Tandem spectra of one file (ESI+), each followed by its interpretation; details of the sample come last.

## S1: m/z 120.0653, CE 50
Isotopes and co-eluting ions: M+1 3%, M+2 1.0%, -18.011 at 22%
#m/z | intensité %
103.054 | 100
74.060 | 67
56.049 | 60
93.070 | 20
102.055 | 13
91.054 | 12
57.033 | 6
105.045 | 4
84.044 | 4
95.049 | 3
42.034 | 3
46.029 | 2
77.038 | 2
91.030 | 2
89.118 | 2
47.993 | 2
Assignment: Ion formula C4H10NO3+; adduct and structure open. Likely class: Carboxylic acids and derivatives. (p = 1.00). RT = 18.5 min.
Annotated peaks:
- 56.049 C3H6N+ (CH2O2 + H2O lost)
- 57.033 C3H5O+ (CH5NO2 lost)
- 74.060 C3H8NO+ (CH2O2 lost)
- 102.055 C4H8NO2+ (H2O lost)

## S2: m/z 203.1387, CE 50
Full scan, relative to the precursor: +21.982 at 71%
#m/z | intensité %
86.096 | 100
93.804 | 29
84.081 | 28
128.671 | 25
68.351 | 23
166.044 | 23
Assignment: Ion C9H19N2O3+, likely [M+H]+ of C9H18N2O3; structure open. (p = 0.72). RT = 18.5 min.
Annotated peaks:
- 84.081 C5H10N+
- 86.096 C5H12N+
Ranked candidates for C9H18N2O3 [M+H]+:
- Leu-ala, CC(C)CC(N)C(=O)NC(C)C(=O)O: 15%
- Ala-Ile, CCC(C)C(NC(=O)C(C)N)C(=O)O: 4%
- Ala-Leu, CC(C)CC(NC(=O)C(C)N)C(=O)O: 3%
- something else: 78%

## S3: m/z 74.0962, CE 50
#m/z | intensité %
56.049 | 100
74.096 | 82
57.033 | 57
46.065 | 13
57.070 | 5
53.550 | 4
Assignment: Ion C4H12N+, likely [M+H]+ of C4H11N; structure open. The spectrum may be mixed. RT = 18.5 min

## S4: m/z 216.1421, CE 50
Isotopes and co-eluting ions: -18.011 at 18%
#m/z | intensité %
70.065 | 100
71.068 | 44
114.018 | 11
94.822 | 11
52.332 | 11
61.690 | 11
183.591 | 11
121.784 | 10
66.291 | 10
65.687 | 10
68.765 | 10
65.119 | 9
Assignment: Ion C10H19N2O3+, likely [M+H]+ of C10H18N2O3; structure open. Likely class: Carboxylic acids and derivatives. What was isolated is the M+1 isotope of that ion. (p = 0.91). RT = 18.5 min

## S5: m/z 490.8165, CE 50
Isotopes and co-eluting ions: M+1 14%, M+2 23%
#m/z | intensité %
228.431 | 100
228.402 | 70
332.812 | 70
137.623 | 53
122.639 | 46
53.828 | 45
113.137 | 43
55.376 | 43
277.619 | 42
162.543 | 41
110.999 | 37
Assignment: Reads as inorganic or metal-containing ion. A better scan would help confirm this. (p = 0.78). RT = 18.5 min

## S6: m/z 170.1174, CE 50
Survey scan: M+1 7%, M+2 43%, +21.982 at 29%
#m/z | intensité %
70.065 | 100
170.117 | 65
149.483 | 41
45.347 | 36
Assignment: Ion C9H16NO2+, likely [M+H]+ of C9H15NO2; structure open. A better scan would help confirm this. (p = 0.75). RT = 18.5 min.
Annotated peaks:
- 70.065 C4H8N+
- 170.117 C9H16NO2+ (precursor)

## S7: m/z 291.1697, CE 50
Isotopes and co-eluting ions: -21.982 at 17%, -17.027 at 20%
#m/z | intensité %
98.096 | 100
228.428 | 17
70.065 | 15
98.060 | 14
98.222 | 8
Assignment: [M+H]+ of C16H22N2O3; a weak lead is ethyl piperidinoacetylaminobenzoate, CCOC(=O)c1ccc(NC(=O)CN2CCCCC2)cc1 or something close to it. Likely class: Benzene and substituted derivatives. (p = 0.52). RT = 18.5 min.
Annotated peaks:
- 70.065 C4H8N+
- 98.060 C5H8NO+
- 98.096 C6H12N+
Ranked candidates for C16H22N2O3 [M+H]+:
- ethyl piperidinoacetylaminobenzoate, CCOC(=O)c1ccc(NC(=O)CN2CCCCC2)cc1: 42%
- CN1CCCCC1C(=O)NC(Cc1ccccc1)C(=O)O: 5%
- something else: 53%

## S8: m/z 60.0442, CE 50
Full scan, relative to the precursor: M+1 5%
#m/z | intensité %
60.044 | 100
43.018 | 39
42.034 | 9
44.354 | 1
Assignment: Ion formula C2H6NO+; adduct and structure open. Likely class: Carboximidic acids and derivatives. Possibly formed in the source. (p = 1.00). RT = 18.5 min.
Annotated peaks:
- 42.034 C2H4N+ (H2O lost)
- 43.018 C2H3O+ (NH3 lost)
- 60.044 C2H6NO+ (precursor)

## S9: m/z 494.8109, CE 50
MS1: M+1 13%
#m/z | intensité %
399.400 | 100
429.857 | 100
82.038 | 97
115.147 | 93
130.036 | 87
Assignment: Reads as inorganic or metal-containing ion. A better scan would help confirm this. (p = 0.78). RT = 18.5 min

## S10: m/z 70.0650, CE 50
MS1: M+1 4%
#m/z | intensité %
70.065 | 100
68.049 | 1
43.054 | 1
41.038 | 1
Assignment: Ion formula C4H8N+; adduct and structure open. (p = 0.99). RT = 18.5 min.
Annotated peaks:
- 41.038 C3H5+ (CH3N lost)
- 43.054 C3H7+ (HCN lost)
- 70.065 C4H8N+ (precursor)

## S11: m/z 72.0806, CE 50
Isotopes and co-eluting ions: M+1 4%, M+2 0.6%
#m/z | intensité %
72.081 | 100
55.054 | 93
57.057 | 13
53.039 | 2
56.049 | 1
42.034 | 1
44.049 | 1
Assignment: Ion formula C4H10N+; adduct and structure open. Possibly formed in the source. (p = 1.00). RT = 18.5 min.
Annotated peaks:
- 55.054 C4H7+ (NH3 lost)
- 72.081 C4H10N+ (precursor)

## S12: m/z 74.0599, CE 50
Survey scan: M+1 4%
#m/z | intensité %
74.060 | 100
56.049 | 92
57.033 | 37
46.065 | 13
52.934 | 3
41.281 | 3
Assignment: Ion C3H8NO+, likely [M+H]+ of C3H7NO; structure open. (p = 0.89). RT = 18.5 min.
Annotated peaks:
- 46.065 C2H8N+ (CO lost)
- 56.049 C3H6N+ (H2O lost)
- 57.033 C3H5O+ (NH3 lost)
- 74.060 C3H8NO+ (precursor)
Ranked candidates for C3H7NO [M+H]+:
- Aminoacetone, CC(=O)CN: 39%
- Propanamide, CCC(N)=O: 9%
- 2-aminoprop-2-en-1-ol, C=C(N)CO: 3%
- something else: 49%

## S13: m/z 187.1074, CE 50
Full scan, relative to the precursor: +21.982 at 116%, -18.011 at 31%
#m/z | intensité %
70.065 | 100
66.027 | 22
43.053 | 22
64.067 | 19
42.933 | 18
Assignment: Ion C8H15N2O3+, likely [M+H]+ of C8H14N2O3; structure open. Likely class: Carboxylic acids and derivatives. (p = 0.84). RT = 18.5 min.
Annotated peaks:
- 70.065 C4H8N+
Ranked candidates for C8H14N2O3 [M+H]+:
- Alanyl-proline, CC(N)C(=O)N1CCCC1C(=O)O: 35%
- Methyl prolylglycinate, COC(=O)CNC(=O)C1CCCN1: 3%
- something else: 62%

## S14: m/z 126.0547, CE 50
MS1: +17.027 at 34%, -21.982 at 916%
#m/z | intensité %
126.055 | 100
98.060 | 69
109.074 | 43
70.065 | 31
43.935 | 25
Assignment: Ion C6H8NO2+, likely [M+H]+ of C6H7NO2; structure open. (p = 0.72). RT = 18.5 min.
Annotated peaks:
- 70.065 C4H8N+ (C2O2 lost)
- 98.060 C5H8NO+ (CO lost)
- 126.055 C6H8NO2+ (precursor)
Ranked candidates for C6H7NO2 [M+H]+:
- 3-azabicyclo[3.2.0]hepta-1,4-diene-2,4-diol, Oc1[nH]c(O)c2c1CC2: 4%
- 4-methyl-5-methylidenepyrrolidine-2,3-dione, C=C1NC(=O)C(=O)C1C: 4%
- 2-azabicyclo[2.2.1]heptane-5,6-dione, O=C1C(=O)C2CC1CN2: 3%
- something else: 89%

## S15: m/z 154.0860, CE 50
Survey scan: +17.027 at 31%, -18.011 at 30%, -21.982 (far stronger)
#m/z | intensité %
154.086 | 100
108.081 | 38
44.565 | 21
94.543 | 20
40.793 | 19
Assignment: Ion formula C8H12NO2+; adduct and structure open. A better scan would help confirm this. RT = 18.5 min

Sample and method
Sample origin: Escherichia coli
Mass spectrometer: Thermo Orbitrap Exploris 240
Time: 4 h
Dose: 4x MIC
Strain: clinical isolate
Material: culture supernatant
Dataset: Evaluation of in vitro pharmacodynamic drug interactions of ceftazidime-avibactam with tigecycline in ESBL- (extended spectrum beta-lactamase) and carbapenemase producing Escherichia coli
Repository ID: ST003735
